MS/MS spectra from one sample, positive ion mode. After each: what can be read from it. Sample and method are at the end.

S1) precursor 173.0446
strong (>30%): 145.013 [C5H5O5+ loss of C2H4]
medium (5-30%): 71.013 [C3H3O2+] 98.984 117.018 [C4H5O4+ loss of C3H4O]
weak (<5%): 99.008 [C4H3O3+ loss of C3H6O2] 127.003 [C5H3O4+ loss of C2H6O]
Call: Likely formula C7H8O5 ([M+H]+, ion C7H9O5+). Estimated probability 0.74. It comes off at 4.0 min.

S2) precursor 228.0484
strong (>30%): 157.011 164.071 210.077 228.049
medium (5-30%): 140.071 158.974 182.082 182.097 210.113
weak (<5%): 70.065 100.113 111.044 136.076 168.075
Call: Tentative composition C7H11NNaO6+. Another ion of the same compound would help confirm this. It comes off at 4.4 min.

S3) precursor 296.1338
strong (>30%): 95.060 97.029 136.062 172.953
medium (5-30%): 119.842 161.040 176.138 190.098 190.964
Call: Fragments with one fitting formula: 136.062 C5H6N5+, 95.060 C5H7N2+. It comes off at 4.6 min.

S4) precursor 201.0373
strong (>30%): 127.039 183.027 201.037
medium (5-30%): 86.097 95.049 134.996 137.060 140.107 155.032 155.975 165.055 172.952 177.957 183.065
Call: Losses from the precursor: H2O to 183.027, CH2O2 to 155.032. It comes off at 4.7 min.

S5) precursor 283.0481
strong (>30%): 81.034 [C5H5O+]
medium (5-30%): 75.044 [C3H7O2+] 93.055 109.029 [C6H5O2+] 121.029 [C7H5O2+] 181.017 [C9H6KN2+] 191.001 283.049 [C13H12KN2O3+ precursor]
weak (<5%): 265.038 [C13H10KN2O2+ loss of H2O]
Call: Tentative composition C13H12KN2O3+. Another ion of the same compound would help confirm this. Estimated probability 0.52. It comes off at 5.1 min.

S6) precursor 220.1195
strong (>30%): 84.045 [C4H6NO+] 128.071 [C6H10NO2+ loss of C3H8O3] 136.062 156.066 [C7H10NO3+ loss of C2H8O2] 174.076 [C7H12NO4+ loss of C2H6O] 220.119 [C9H18NO5+ precursor]
medium (5-30%): 82.065 [C5H8N+] 85.029 [C4H5O2+] 85.065 [C5H9O+] 90.055 [C3H8NO2+] 110.060 [C6H8NO+] 114.055 [C5H8NO2+]
weak (<5%): 132.066 [C5H10NO3+ loss of C4H8O2]
Call: Tentatively pantothenic acid, CC(C)(CO)C(O)C(=O)NCCC(=O)O or a related isomer (C9H17NO5, [M+H]+). Estimated probability 0.69. It comes off at 5.1 min.
Structure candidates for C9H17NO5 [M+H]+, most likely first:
- pantothenic acid, CC(C)(CO)C(O)C(=O)NCCC(=O)O (35%)
- not listed (65%)

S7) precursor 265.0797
strong (>30%): 149.033 [C5H6N2NaO2+] 265.080 [C10H14N2NaO5+ precursor]
medium (5-30%): 116.017 122.071 144.048 146.997 162.022 170.997 189.007 190.977
weak (<5%): 116.986 128.986 134.996 139.037 [C5H8NaO3+]
Call: Tentatively Thymidine, Cc1cn(C2CC(O)C(CO)O2)c(=O)[nH]c1=O or a related isomer (C10H14N2O5, [M+Na]+). Estimated probability 0.51. It comes off at 6.0 min.
Structure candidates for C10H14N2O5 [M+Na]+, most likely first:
- Thymidine, Cc1cn(C2CC(O)C(CO)O2)c(=O)[nH]c1=O (23%)
- Cc1cn(C2OCC(O)C2CO)c(=O)nc1O (3%)
- not listed (74%)

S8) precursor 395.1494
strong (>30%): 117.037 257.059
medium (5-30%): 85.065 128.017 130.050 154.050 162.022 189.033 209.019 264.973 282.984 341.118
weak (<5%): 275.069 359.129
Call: Losses from the precursor: 3 H2O to 341.118. Fragments with one fitting formula: 154.050 C7H8NO3+, 130.050 C5H8NO3+, 85.065 C5H9O+. It comes off at 6.0 min.

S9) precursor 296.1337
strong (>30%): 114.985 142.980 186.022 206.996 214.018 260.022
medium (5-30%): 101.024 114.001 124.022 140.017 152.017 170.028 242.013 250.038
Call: Fragments with one fitting formula: 101.024 C4H5O3+. It comes off at 6.2 min.

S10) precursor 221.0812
strong (>30%): 90.055 107.049 [C7H7O+] 133.065 [C9H9O+ loss of C3H4O3] 147.081 [C10H11O+ loss of C2H2O3] 157.065 [C11H9O+ loss of CH2O2 + H2O] 221.080 [C12H13O4+ precursor]
medium (5-30%): 91.059 105.070 [C8H9+] 131.086 [C10H11+ loss of C2H2O4] 136.062 144.057 [C10H8O+•] 159.081 [C11H11O+ loss of CH2O3] 175.075 [C11H11O2+ loss of CH2O2] 203.111
Call: Likely formula C12H12O4 ([M+H]+, ion C12H13O4+). Estimated probability 0.88. It comes off at 6.5 min.
Structure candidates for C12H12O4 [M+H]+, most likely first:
- O=C1OCC2C1COC2c1ccc(O)cc1 (16%)
- not listed (84%)

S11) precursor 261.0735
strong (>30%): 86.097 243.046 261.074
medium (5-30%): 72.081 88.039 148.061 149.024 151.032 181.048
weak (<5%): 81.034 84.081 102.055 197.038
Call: Fragments with one fitting formula: 148.061 C5H10NO4+, 102.055 C4H8NO2+, 88.039 C3H6NO2+, 86.097 C5H12N+, 72.081 C4H10N+. It comes off at 6.8 min.

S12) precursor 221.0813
strong (>30%): 90.055 107.049 [C7H7O+] 131.086 [C10H11+ loss of C2H2O4] 133.065 [C9H9O+ loss of C3H4O3] 144.057 [C10H8O+•] 147.081 [C10H11O+ loss of C2H2O3] 157.065 [C11H9O+ loss of CH2O2 + H2O] 159.081 [C11H11O+ loss of CH2O3] 221.081 [C12H13O4+ precursor]
medium (5-30%): 105.070 [C8H9+] 141.070 [C11H9+ loss of CH4O4] 175.075 [C11H11O2+ loss of CH2O2] 203.070 [C12H11O3+ loss of H2O] 203.111
Call: Likely formula C12H12O4 ([M+H]+, ion C12H13O4+). Estimated probability 0.88. It comes off at 7.2 min.
Structure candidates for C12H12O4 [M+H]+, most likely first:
- O=C1OCC2C1COC2c1ccc(O)cc1 (16%)
- not listed (84%)

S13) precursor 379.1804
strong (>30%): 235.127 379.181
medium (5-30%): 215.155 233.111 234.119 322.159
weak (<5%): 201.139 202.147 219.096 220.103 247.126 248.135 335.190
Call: Ranked ion formulas (unconfirmed): C18H27N4O3S+ (100% of fragment height). It comes off at 7.2 min.

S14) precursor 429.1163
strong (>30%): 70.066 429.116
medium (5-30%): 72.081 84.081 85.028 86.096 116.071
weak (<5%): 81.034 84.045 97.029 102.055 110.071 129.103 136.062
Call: Fragments with one fitting formula: 129.103 C6H13N2O+, 116.071 C5H10NO2+, 110.071 C5H8N3+, 102.055 C4H8NO2+, 97.029 C5H5O2+, 86.096 C5H12N+, 85.028 C4H5O2+, 84.081 C5H10N+, 84.045 C4H6NO+, 81.034 C5H5O+, 72.081 C4H10N+, 70.066 C4H8N+. Ranked ion formulas (unconfirmed): C18H17N6O7+ (100% of fragment height). It comes off at 7.3 min.

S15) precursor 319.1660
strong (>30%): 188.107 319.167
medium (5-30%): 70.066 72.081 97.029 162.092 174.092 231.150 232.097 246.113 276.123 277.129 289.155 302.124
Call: Losses from the precursor: CH2O to 289.155. Fragments with one fitting formula: 97.029 C5H5O2+, 72.081 C4H10N+, 70.066 C4H8N+. Ranked ion formulas (unconfirmed): C17H23N2O4+ (88% of fragment height). It comes off at 7.5 min.

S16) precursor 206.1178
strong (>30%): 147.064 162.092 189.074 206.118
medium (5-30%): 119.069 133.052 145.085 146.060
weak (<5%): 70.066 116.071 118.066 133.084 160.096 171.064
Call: Tentative composition C12H16NO2+. It comes off at 7.5 min.

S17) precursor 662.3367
strong (>30%): 72.081 [C4H10N+] 84.045 [C4H6NO+] 101.071 [C4H9N2O+] 155.082 [C7H11N2O2+] 162.076 [C6H12NO4+] 212.103 [C9H14N3O3+] 384.188 402.199 483.257
medium (5-30%): 74.060 [C3H8NO+] 173.129 [C8H17N2O2+] 195.077 [C9H11N2O3+] 230.114 [C9H16N3O4+] 283.140
Call: Tentative composition C27H48N7O12+. Class: Carboxylic acids and derivatives. Estimated probability 0.78. It comes off at 7.6 min.

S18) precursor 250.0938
strong (>30%): 136.062 [C5H6N5+]
medium (5-30%): 177.077 [C8H9N4O+ loss of C2H3NO2] 206.104 [C9H12N5O+ loss of CO2] 250.093 [C10H12N5O3+ precursor]
Call: Likely formula C10H11N5O3 ([M+H]+, ion C10H12N5O3+). Estimated probability 0.85. It comes off at 7.6 min.
Structure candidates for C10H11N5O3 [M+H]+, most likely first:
- Nc1ncnc2c1ncn2C1OC(CO)C2OC21 (26%)
- 2-(6-aminopurin-9-yl)-5-methylideneoxolane-3,4-diol, C=C1OC(n2cnc3c(N)ncnc32)C(O)C1O (7%)
- Nc1ncnc2c1ncn2C1OC(CO)=CC1O (6%)
- not listed (61%)

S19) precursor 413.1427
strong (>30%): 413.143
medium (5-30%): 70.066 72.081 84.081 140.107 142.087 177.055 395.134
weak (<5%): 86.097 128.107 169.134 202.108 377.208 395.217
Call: Ranked ion formulas (unconfirmed): C19H24F2N2O4P+ (87% of fragment height); C15H21N6O8+ (81% of fragment height). Top candidate: [M+H]+ of C19H23F2N2O4P. If C19H24F2N2O4P+: fragments: 395.134 C19H22F2N2O3P+, 169.134 C9H17N2O+, 140.107 C8H14NO+, 128.107 C7H14NO+, 86.097 C5H12N+, 84.081 C5H10N+, 72.081 C4H10N+, 70.066 C4H8N+. It comes off at 7.7 min.

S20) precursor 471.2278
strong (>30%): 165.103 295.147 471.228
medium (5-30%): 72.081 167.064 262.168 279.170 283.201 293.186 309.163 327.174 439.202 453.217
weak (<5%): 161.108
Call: Losses from the precursor: H2O to 453.217, CH4O to 439.202. Fragments with one fitting formula: 165.103 C9H13N2O+, 161.108 C10H13N2+, 72.081 C4H10N+. Ranked ion formulas (unconfirmed): C21H35N4O6S+ (100% of fragment height). It comes off at 7.8 min.

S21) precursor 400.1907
strong (>30%): 295.147 [C15H23N2O2S+] 313.158 [C15H25N2O3S+ loss of C3H5NO2] 400.191 [C18H30N3O5S+ precursor]
medium (5-30%): 70.066 [C4H8N+] 99.092 [C5H11N2+] 141.048 [C6H9N2S+] 167.064 [C8H11N2S+] 180.072 [C9H12N2S+•] 261.160 [C15H21N2O2+] 262.168 269.186 [C14H25N2O3+] 279.170 [C15H23N2O3+] 338.190 [C17H28N3O2S+ loss of CH2O3] 382.180 [C18H28N3O4S+ loss of H2O]
Call: Likely formula C18H29N3O5S ([M+H]+, ion C18H30N3O5S+). Estimated probability 0.86. It comes off at 7.8 min.
Structure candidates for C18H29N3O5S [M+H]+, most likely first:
- Lenapenem, CNCCC(O)C1CC(SC2=C(C(=O)O)N3C(=O)C(C(C)O)C3C2C)CN1 (47%)
- not listed (53%)

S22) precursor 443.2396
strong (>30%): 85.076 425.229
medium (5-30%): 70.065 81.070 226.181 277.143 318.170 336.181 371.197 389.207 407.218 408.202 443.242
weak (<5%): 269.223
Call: Losses from the precursor: H2O to 425.229, H2O + NH3 to 408.202, 2 H2O to 407.218, 3 H2O to 389.207. Ranked ion formulas (unconfirmed): C21H35N2O8+ (100% of fragment height). Top candidate: [M+H]+ of C21H34N2O8. If C21H35N2O8+: fragments: 425.229 C21H33N2O7+, 408.202 C21H30NO7+, 407.218 C21H31N2O6+, 389.207 C21H29N2O5+, 371.197 C21H27N2O4+, 336.181 C18H26NO5+, 318.170 C18H24NO4+, 277.143 C16H21O4+, 269.223 C15H29N2O2+, 226.181 C13H24NO2+, 85.076 C4H9N2+, 81.070 C6H9+, 70.065 C4H8N+. It comes off at 7.9 min.

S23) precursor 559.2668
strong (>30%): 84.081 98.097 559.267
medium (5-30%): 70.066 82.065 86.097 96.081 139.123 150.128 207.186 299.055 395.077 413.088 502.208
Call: Fragments with one fitting formula: 150.128 C10H16N+, 139.123 C8H15N2+, 98.097 C6H12N+, 96.081 C6H10N+, 86.097 C5H12N+, 84.081 C5H10N+, 82.065 C5H8N+, 70.066 C4H8N+. It comes off at 8.0 min.

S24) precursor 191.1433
strong (>30%): 79.054 [C6H7+] 83.049 [C5H7O+] 131.086 [C10H11+ loss of C3H8O] 135.044 173.133 [C13H17+ loss of H2O] 191.143 [C13H19O+ precursor]
medium (5-30%): 93.070 [C7H9+ loss of C6H10O] 95.049 [C6H7O+ loss of C7H12] 105.070 [C8H9+ loss of C5H10O] 107.049 [C7H7O+ loss of C6H12] 107.086 [C8H11+ loss of C5H8O] 119.086 [C9H11+ loss of C4H8O] 135.080 [C9H11O+ loss of C4H8] 145.101 [C11H13+ loss of C2H6O]
Call: The ion is C13H19O+. Estimated probability 0.99. It comes off at 8.0 min.

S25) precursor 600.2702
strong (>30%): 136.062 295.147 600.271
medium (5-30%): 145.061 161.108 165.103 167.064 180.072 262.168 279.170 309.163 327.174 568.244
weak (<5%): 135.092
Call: Losses from the precursor: CH4O to 568.244. Fragments with one fitting formula: 165.103 C9H13N2O+, 161.108 C10H13N2+, 145.061 C5H9N2O3+, 136.062 C5H6N5+. It comes off at 8.0 min.

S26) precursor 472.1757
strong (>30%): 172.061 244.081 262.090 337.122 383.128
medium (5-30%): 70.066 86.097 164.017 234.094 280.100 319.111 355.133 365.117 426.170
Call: Losses from the precursor: CH2O2 to 426.170. Fragments with one fitting formula: 86.097 C5H12N+, 70.066 C4H8N+. It comes off at 8.1 min.

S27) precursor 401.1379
strong (>30%): 167.071 [C9H11O3+] 262.090 [C14H16NO2S+] 315.087 330.110 337.122 [C16H21N2O4S+ loss of CH2O2 + H2O] 355.133 [C16H23N2O5S+ loss of CH2O2] 383.154 401.138 [C17H25N2O7S+ precursor]
medium (5-30%): 164.017 [C8H6NOS+] 263.074 [C14H15O3S+] 280.101 [C14H18NO3S+] 308.097 [C15H18NO4S+ loss of C2H7NO3] 319.113 [C16H19N2O3S+ loss of CH6O4] 351.124 [C13H23N2O7S+ loss of C4H2]
Call: Tentative composition C17H25N2O7S+. Estimated probability 0.58. It comes off at 8.1 min.

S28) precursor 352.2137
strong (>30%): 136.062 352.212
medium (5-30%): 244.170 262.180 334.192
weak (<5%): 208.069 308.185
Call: Fragments with one fitting formula: 136.062 C5H6N5+. Ranked ion formulas (unconfirmed): C20H26N5O+ (65% of fragment height). It comes off at 8.2 min.

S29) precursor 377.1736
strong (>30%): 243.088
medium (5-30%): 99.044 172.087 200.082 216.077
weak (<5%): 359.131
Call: Fragments with one fitting formula: 172.087 C10H10N3+, 99.044 C5H7O2+. Ranked ion formulas (unconfirmed): C19H26ClN4O2+ (84% of fragment height). It comes off at 8.2 min.

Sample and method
Organism listed for the study: Solanum lycopersicum
Acquired on: Q Exactive
Study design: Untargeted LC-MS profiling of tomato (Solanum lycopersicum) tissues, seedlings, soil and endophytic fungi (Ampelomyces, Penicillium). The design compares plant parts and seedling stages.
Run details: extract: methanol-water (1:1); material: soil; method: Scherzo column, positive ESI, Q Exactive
Project: Tomato Endophyte Positive Mode
MassIVE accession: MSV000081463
